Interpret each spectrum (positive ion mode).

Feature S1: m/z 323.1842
[71.049, 27] [C4H7O+]
[93.070, 30] [C7H9+]
[95.086, 31] [C7H11+]
[97.065, 22] [C6H9O+]
[99.044, 38] [C5H7O2+]
[105.070, 20] [C8H9+]
[107.085, 35] [C8H11+]
[109.065, 30] [C7H9O+]
[109.101, 20] [C8H13+]
[111.080, 25] [C7H11O+]
[119.086, 20] [C9H11+]
[121.101, 23] [C9H13+]
[123.080, 26] [C8H11O+]
[125.060, 19] [C7H9O2+ loss of C11H18O3]
[125.096, 11] [C8H13O+ loss of C10H14O4]
[133.101, 20] [C10H13+ loss of C8H14O5]
[135.081, 20] [C9H11O+ loss of C9H16O4]
[139.075, 18] [C8H11O2+ loss of C10H16O3]
[149.096, 26] [C10H13O+ loss of C8H14O4]
[153.091, 51] [C9H13O2+ loss of C9H14O3]
[161.096, 22] [C11H13O+ loss of C7H14O4]
[163.111, 11] [C11H15O+ loss of C7H12O4]
[165.091, 24] [C10H13O2+ loss of C8H14O3]
[235.076, 28]
[253.087, 21]
[287.164, 28] [C18H23O3+ loss of 2 H2O]
[305.174, 30] [C18H25O4+ loss of H2O]
[323.184, 100] [precursor]
Tentative composition C18H27O5+. This scan alone may not settle the call. RT 231 s.

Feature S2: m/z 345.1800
[55.055, 6] [C4H7+]
[83.086, 9] [C6H11+]
[93.070, 3] [C7H9+]
[95.086, 2] [C7H11+]
[97.101, 3] [C7H13+]
[107.085, 3] [C8H11+]
[108.081, 4] [C7H10N+]
[111.080, 3] [C7H11O+]
[124.076, 3] [C7H10NO+]
[125.096, 2] [C8H13O+]
[126.091, 3] [C7H12NO+]
[150.091, 2] [C9H12NO+ loss of C10H13NO3]
[152.070, 8] [C8H10NO2+ loss of C11H15NO2]
[160.075, 2] [C10H10NO+ loss of C9H15NO3]
[166.086, 13] [C9H12NO2+ loss of C10H13NO2]
[178.086, 9] [C10H12NO2+ loss of C9H13NO2]
[180.101, 4] [C10H14NO2+ loss of C9H11NO2]
[191.070, 3] [C11H11O3+ loss of C8H14N2O]
[194.082, 3] [C10H12NO3+ loss of C9H13NO]
[212.131, 2] [C14H16N2+•]
[213.138, 3] [C14H17N2+ loss of C5H8O4]
[271.144, 3] [C16H19N2O2+ loss of C3H6O2]
[272.151, 2]
[285.160, 10] [C17H21N2O2+ loss of C2H4O2]
[286.164, 2]
[313.106, 3]
[325.139, 3]
[345.181, 100] [precursor]
Tentative composition C19H25N2O4+. RT 232 s.
Possible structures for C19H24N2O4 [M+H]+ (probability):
CC1=NC(=Cc2[nH]c(C)c(CCC(=O)O)c2C)C(C)=C1CCC(=O)O (26%)
other (74%)

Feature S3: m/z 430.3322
[81.034, 2] [C5H5O+]
[81.070, 2] [C6H9+]
[95.085, 2] [C7H11+]
[99.044, 3] [C5H7O2+]
[100.076, 4] [C5H10NO+]
[107.086, 2] [C8H11+]
[109.065, 2] [C7H9O+]
[109.101, 2] [C8H13+]
[121.101, 1] [C9H13+]
[123.080, 2] [C8H11O+]
[128.071, 29] [C6H10NO2+]
[140.107, 2] [C8H14NO+]
[145.101, 1] [C11H13+]
[156.102, 2] [C8H14NO2+]
[159.117, 2] [C12H15+]
[161.133, 4] [C12H17+]
[173.132, 1] [C13H17+]
[193.122, 2] [C12H17O2+]
[255.211, 3] [C19H27+ loss of C8H17NO3]
[273.220, 3] [C19H29O+ loss of C8H15NO2]
[430.332, 100] [precursor]
Likely formula C27H43NO3 ([M+H]+, ion C27H44NO3+). RT 232 s.

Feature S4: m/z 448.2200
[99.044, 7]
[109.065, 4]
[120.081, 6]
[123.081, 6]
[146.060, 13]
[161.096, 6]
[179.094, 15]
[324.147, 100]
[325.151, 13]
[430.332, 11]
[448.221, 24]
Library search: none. No formula scored well. Low-mass fragments fit 123.081 C8H11O+, 120.081 C8H10N+, 99.044 C5H7O2+. RT 232 s.

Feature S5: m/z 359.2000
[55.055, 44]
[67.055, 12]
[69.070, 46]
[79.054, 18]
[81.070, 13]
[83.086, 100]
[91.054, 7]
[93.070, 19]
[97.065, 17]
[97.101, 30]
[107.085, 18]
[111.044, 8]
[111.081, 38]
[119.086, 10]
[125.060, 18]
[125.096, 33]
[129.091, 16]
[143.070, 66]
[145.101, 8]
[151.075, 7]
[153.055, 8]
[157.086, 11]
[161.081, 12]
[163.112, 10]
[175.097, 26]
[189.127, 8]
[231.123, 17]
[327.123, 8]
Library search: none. Tentative formulas, best first: C17H31N2O4S+, score 0.33. Low-mass fragments fit 163.112 C11H15O+, 161.081 C7H13O4+, 157.086 C8H13O3+, 153.055 C8H9O3+, 151.075 C9H11O2+, 145.101 C11H13+, 143.070 C7H11O3+, 129.091 C7H13O2+, 125.096 C8H13O+, 125.060 C7H9O2+, 119.086 C9H11+, 111.081 C7H11O+, 111.044 C6H7O2+, 107.085 C8H11+, 97.101 C7H13+, 97.065 C6H9O+, 93.070 C7H9+, 91.054 C7H7+, 83.086 C6H11+, 81.070 C6H9+, 79.054 C6H7+, 69.070 C5H9+, 67.055 C5H7+, 55.055 C4H7+. RT 232 s.

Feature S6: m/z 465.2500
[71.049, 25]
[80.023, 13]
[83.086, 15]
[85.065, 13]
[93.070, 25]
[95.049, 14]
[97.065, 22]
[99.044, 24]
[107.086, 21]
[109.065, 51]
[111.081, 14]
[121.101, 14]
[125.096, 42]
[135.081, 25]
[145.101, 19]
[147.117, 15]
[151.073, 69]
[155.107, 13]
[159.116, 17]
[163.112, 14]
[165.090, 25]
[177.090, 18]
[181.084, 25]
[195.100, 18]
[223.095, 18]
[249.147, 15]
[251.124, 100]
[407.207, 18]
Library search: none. No formula scored well. Low-mass fragments fit 155.107 C9H15O2+, 147.117 C11H15+, 145.101 C11H13+, 135.081 C9H11O+, 121.101 C9H13+, 109.065 C7H9O+, 107.086 C8H11+, 99.044 C5H7O2+, 97.065 C6H9O+, 95.049 C6H7O+, 93.070 C7H9+, 85.065 C5H9O+, 83.086 C6H11+, 71.049 C4H7O+. RT 233 s.

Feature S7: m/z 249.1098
[71.049, 3] [C4H7O+ loss of C8H11NaO3]
[81.070, 4] [C6H9+ loss of C6H9NaO4]
[93.070, 5] [C7H9+ loss of C5H9NaO4]
[95.085, 5] [C7H11+ loss of C5H7NaO4]
[99.044, 5] [C5H7O2+ loss of C7H11NaO2]
[105.070, 5] [C8H9+ loss of C4H9NaO4]
[107.086, 7] [C8H11+ loss of C4H7NaO4]
[109.065, 5] [C7H9O+ loss of C5H9NaO3]
[119.086, 5] [C9H11+ loss of C3H7NaO4]
[121.065, 5] [C8H9O+ loss of C4H9NaO3]
[121.101, 4] [C9H13+ loss of C3H5NaO4]
[123.080, 4] [C8H11O+ loss of C4H7NaO3]
[131.086, 6] [C10H11+ loss of C2H7NaO4]
[133.102, 5] [C10H13+ loss of C2H5NaO4]
[135.080, 5] [C9H11O+ loss of C3H7NaO3]
[145.102, 6] [C11H13+ loss of CH5NaO4]
[147.080, 3] [C10H11O+ loss of C2H7NaO3]
[149.097, 4] [C10H13O+ loss of C2H5NaO3]
[161.096, 4] [C11H13O+ loss of CH5NaO3]
[163.112, 14] [C11H15O+ loss of CH3NaO3]
[171.117, 6]
[173.096, 3] [C12H13O+ loss of H5NaO3]
[189.090, 3] [C12H13O2+ loss of H5NaO2]
[189.127, 7]
[191.107, 7] [C12H15O2+ loss of H3NaO2]
[203.143, 6]
[231.138, 8]
[249.110, 100] [precursor]
Likely formula C12H18O4 ([M+Na]+, ion C12H18NaO4+). RT 233 s.

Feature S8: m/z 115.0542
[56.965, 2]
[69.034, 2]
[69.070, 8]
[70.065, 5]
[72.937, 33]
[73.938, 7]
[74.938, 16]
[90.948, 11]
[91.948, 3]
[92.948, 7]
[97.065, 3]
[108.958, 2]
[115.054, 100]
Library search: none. No formula scored well. RT 234 s.

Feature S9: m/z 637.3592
[299.139, 12] [C17H19N2O3+]
[301.154, 6] [C17H21N2O3+]
[343.165, 19] [C19H23N2O4+]
[344.173, 12] [C19H24N2O4+•]
[348.208, 5]
[394.212, 7] [C23H28N3O3+]
[438.200, 8]
[466.234, 100] [C26H32N3O5+ loss of C9H17NO2]
[467.241, 38] [C26H33N3O5+•]
[468.249, 15] [C26H34N3O5+ loss of C9H15NO2]
[591.319, 13]
Tentative composition C35H49N4O7+. RT 234 s.

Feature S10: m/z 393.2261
[71.049, 8] [C4H7O+]
[85.065, 6] [C5H9O+]
[93.070, 7] [C7H9+]
[95.049, 6] [C6H7O+]
[95.086, 7] [C7H11+]
[97.065, 7] [C6H9O+]
[99.044, 16] [C5H7O2+]
[107.086, 10] [C8H11+]
[109.065, 12] [C7H9O+]
[121.101, 8] [C9H13+]
[123.080, 13] [C8H11O+]
[125.060, 6] [C7H9O2+]
[125.096, 23] [C8H13O+]
[127.112, 10] [C8H15O+]
[133.101, 7] [C10H13+]
[135.080, 8] [C9H11O+]
[139.075, 6] [C8H11O2+]
[149.097, 9] [C10H13O+]
[153.091, 7] [C9H13O2+]
[155.107, 8] [C9H15O2+]
[161.096, 6] [C11H13O+]
[163.112, 9] [C11H15O+]
[165.091, 6] [C10H13O2+]
[167.107, 8] [C10H15O2+]
[205.122, 10] [C13H17O2+ loss of C7H17NaO4]
[223.133, 7] [C13H19O3+ loss of C7H15NaO3]
[375.215, 16] [C20H32NaO5+ loss of H2O]
[393.226, 100] [precursor]
Tentative composition C20H34NaO6+. RT 235 s.

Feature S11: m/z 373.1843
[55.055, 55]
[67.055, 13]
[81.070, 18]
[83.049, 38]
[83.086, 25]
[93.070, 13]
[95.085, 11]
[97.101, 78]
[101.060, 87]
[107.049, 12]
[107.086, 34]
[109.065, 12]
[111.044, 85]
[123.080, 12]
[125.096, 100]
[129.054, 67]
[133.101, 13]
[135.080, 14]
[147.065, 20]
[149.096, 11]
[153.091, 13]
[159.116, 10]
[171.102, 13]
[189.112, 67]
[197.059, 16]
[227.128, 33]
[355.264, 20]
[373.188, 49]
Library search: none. Tentative formulas, best first: C18H29O8+, score 0.45. Precursor loses C6H10O4 to 227.128. Low-mass fragments fit 171.102 C9H15O3+, 159.116 C12H15+, 153.091 C9H13O2+, 149.096 C10H13O+, 147.065 C6H11O4+, 135.080 C9H11O+, 133.101 C10H13+, 129.054 C6H9O3+, 125.096 C8H13O+, 123.080 C8H11O+, 111.044 C6H7O2+, 109.065 C7H9O+, 107.086 C8H11+, 107.049 C7H7O+, 101.060 C5H9O2+, 97.101 C7H13+, 95.085 C7H11+, 93.070 C7H9+, 83.086 C6H11+, 83.049 C5H7O+, 81.070 C6H9+, 67.055 C5H7+, 55.055 C4H7+. RT 235 s.

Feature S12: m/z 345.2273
[55.055, 41] [C4H7+]
[67.055, 14] [C5H7+]
[69.070, 24] [C5H9+]
[71.049, 4] [C4H7O+]
[79.054, 22] [C6H7+]
[81.070, 12] [C6H9+]
[83.086, 100] [C6H11+]
[93.070, 21] [C7H9+]
[97.101, 39] [C7H13+]
[99.044, 7] [C5H7O2+]
[107.086, 21] [C8H11+]
[109.065, 8] [C7H9O+]
[111.080, 31] [C7H11O+]
[123.080, 7] [C8H11O+]
[125.096, 38] [C8H13O+]
[129.091, 16] [C7H13O2+]
[133.101, 4] [C10H13+]
[135.080, 8] [C9H11O+]
[149.096, 6] [C10H13O+ loss of C8H20O5]
[163.112, 7] [C11H15O+ loss of C7H18O5]
[181.050, 7] [C9H9O4+ loss of C9H24O2]
[191.070, 7]
[217.143, 35] [C11H21O4+ loss of C7H12O2]
[313.106, 11]
[345.231, 8] [precursor]
Tentative composition C18H33O6+. RT 235 s.

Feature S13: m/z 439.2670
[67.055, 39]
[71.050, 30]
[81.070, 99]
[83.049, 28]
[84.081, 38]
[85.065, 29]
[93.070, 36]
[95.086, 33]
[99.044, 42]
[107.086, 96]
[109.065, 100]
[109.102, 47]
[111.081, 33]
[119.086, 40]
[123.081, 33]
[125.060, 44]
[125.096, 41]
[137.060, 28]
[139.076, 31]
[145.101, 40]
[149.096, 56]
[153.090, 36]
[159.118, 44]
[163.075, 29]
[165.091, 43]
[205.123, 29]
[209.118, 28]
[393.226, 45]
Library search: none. No formula scored well. Precursor loses C2H6O to 393.226. Low-mass fragments fit 165.091 C10H13O2+, 149.096 C10H13O+, 145.101 C11H13+, 139.076 C8H11O2+, 125.096 C8H13O+, 125.060 C7H9O2+, 123.081 C8H11O+, 119.086 C9H11+, 109.102 C8H13+, 109.065 C7H9O+, 107.086 C8H11+, 99.044 C5H7O2+, 95.086 C7H11+, 93.070 C7H9+, 85.065 C5H9O+, 84.081 C5H10N+, 83.049 C5H7O+, 81.070 C6H9+, 71.050 C4H7O+, 67.055 C5H7+. Possible markers: 84.081 (lysine or pipecolate immonium). RT 237 s.

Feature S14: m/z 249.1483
[81.070, 14] [C6H9+ loss of C9H12O3]
[93.070, 16] [C7H9+ loss of C8H12O3]
[95.085, 13] [C7H11+ loss of C8H10O3]
[97.065, 15] [C6H9O+ loss of C9H12O2]
[99.044, 18] [C5H7O2+ loss of C10H14O]
[105.070, 21] [C8H9+ loss of C7H12O3]
[107.086, 24] [C8H11+ loss of C7H10O3]
[109.065, 15] [C7H9O+ loss of C8H12O2]
[119.086, 18] [C9H11+ loss of C6H10O3]
[121.065, 19] [C8H9O+ loss of C7H12O2]
[121.101, 16] [C9H13+ loss of C6H8O3]
[123.080, 16] [C8H11O+ loss of C7H10O2]
[131.086, 15] [C10H11+ loss of C5H10O3]
[133.101, 17] [C10H13+ loss of C5H8O3]
[135.080, 20] [C9H11O+ loss of C6H10O2]
[143.086, 13] [C11H11+ loss of C4H10O3]
[145.101, 24] [C11H13+ loss of C4H8O3]
[147.080, 13] [C10H11O+ loss of C5H10O2]
[147.117, 14] [C11H15+ loss of C4H6O3]
[161.097, 14] [C11H13O+ loss of C4H8O2]
[163.112, 69] [C11H15O+ loss of C4H6O2]
[171.116, 19] [C13H15+ loss of C2H6O3]
[173.097, 16] [C12H13O+ loss of C3H8O2]
[189.127, 36] [C13H17O+ loss of C2H4O2]
[191.107, 32] [C12H15O2+ loss of C3H6O]
[213.127, 14] [C15H17O+ loss of 2 H2O]
[231.138, 31] [C15H19O2+ loss of H2O]
[249.148, 100] [precursor]
The ion is C15H21O3+. This scan alone may not settle the call. RT 237 s.

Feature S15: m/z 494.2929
[99.044, 5] [C5H7O2+]
[107.086, 7] [C8H11+]
[125.096, 6] [C8H13O+]
[396.326, 40] [C27H42NO+ loss of H2O4S]
[414.337, 100] [C27H44NO2+ loss of SO3]
[415.342, 14]
[494.290, 24] [precursor]
Likely formula C27H43NO5S ([M+H]+, ion C27H44NO5S+). RT 237 s.

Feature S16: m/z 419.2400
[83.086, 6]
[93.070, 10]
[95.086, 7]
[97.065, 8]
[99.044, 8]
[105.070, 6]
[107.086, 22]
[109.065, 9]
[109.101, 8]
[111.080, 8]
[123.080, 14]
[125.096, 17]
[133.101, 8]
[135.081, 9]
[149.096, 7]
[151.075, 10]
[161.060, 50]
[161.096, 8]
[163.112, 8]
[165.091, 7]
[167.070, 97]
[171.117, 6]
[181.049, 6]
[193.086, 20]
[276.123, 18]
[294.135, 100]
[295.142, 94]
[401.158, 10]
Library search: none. No formula scored well. Low-mass fragments fit 171.117 C13H15+, 167.070 C9H11O3+, 165.091 C10H13O2+, 149.096 C10H13O+, 135.081 C9H11O+, 133.101 C10H13+, 125.096 C8H13O+, 123.080 C8H11O+, 111.080 C7H11O+, 109.101 C8H13+, 109.065 C7H9O+, 107.086 C8H11+, 105.070 C8H9+, 99.044 C5H7O2+, 97.065 C6H9O+, 95.086 C7H11+, 93.070 C7H9+, 83.086 C6H11+. RT 237 s.

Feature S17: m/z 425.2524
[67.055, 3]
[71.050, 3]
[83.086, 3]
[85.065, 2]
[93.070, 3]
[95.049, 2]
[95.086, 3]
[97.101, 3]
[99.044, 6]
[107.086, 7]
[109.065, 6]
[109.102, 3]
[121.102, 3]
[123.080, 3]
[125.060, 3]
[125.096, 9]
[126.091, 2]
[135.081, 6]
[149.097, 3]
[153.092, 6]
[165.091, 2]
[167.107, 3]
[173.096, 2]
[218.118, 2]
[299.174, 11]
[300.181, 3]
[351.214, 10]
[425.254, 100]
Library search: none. No formula scored well. Low-mass fragments fit 165.091 C10H13O2+, 149.097 C10H13O+, 135.081 C9H11O+, 126.091 C7H12NO+, 125.096 C8H13O+, 125.060 C7H9O2+, 123.080 C8H11O+, 121.102 C9H13+, 109.102 C8H13+, 109.065 C7H9O+, 107.086 C8H11+, 99.044 C5H7O2+, 97.101 C7H13+, 95.086 C7H11+, 95.049 C6H7O+, 93.070 C7H9+, 85.065 C5H9O+, 83.086 C6H11+, 71.050 C4H7O+, 67.055 C5H7+. RT 239 s.

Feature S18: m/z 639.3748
[55.055, 4] [C4H7+]
[83.086, 9] [C6H11+]
[126.091, 7] [C7H12NO+]
[180.102, 7] [C10H14NO2+]
[231.113, 8] [C13H15N2O2+]
[285.159, 11] [C17H21N2O2+]
[289.154, 8] [C16H21N2O3+]
[301.154, 39] [C17H21N2O3+]
[329.150, 12] [C18H21N2O4+]
[343.165, 36] [C19H23N2O4+]
[344.173, 100] [C19H24N2O4+•]
[345.176, 9]
[468.249, 89] [C26H34N3O5+ loss of C9H17NO2]
[469.252, 16]
[593.333, 41] [C33H45N4O6+ loss of C2H6O]
[594.334, 6]
Tentative composition C35H51N4O7+. RT 239 s.

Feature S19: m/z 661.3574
[148.073, 18] [C7H11NNaO+]
[202.083, 29] [C10H13NNaO2+]
[246.109, 100]
[247.113, 5]
[253.773, 4]
[279.147, 9] [C16H20N2NaO+]
[313.152, 19]
[315.372, 5]
[321.158, 6] [C18H22N2NaO2+]
[325.152, 17] [C17H22N2NaO3+]
[365.147, 10] [C19H22N2NaO4+]
[411.188, 50]
[490.232, 19]
[536.273, 60] [C28H39N3NaO6+ loss of C7H11NO]
[537.277, 6]
[594.954, 5]
[661.357, 24] [precursor]
Likely formula C35H50N4O7 ([M+Na]+, ion C35H50N4NaO7+). Class: Tetrapyrroles and derivatives. RT 239 s.

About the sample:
Organism or sample type: Homo sapiens
MS platform: Q Exactive
Extract: ethanol-water (9:1)
Method: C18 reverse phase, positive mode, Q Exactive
Treatment: sleep restriction/sleep loss
Time: visit 1
Material: stool
Title: ONR Primary - Stool
